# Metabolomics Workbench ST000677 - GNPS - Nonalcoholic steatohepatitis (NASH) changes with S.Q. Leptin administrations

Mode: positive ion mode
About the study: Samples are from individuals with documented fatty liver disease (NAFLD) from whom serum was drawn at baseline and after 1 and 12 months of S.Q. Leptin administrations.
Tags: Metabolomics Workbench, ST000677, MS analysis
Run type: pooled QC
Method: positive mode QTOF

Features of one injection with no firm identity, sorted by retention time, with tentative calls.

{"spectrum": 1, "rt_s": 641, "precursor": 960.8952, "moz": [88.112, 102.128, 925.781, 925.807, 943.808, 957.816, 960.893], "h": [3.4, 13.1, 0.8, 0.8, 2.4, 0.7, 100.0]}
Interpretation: Ion formula probably C61H118NO6+. Class: Glycerolipids.

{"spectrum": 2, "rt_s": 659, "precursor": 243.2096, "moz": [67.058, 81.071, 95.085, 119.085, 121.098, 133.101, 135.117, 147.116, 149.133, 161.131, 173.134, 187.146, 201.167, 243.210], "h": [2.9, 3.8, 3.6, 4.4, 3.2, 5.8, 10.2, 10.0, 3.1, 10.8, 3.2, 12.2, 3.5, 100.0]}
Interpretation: Ion formula probably C18H27+. This scan alone may not settle the call.

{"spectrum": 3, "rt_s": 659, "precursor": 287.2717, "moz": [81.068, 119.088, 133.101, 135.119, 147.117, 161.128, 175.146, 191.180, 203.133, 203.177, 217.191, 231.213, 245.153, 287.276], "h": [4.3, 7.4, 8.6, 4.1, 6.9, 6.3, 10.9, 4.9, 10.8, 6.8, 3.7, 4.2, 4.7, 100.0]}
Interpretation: Small ions: 147.117 C11H15+, 133.101 C10H13+. Formula: undetermined. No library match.
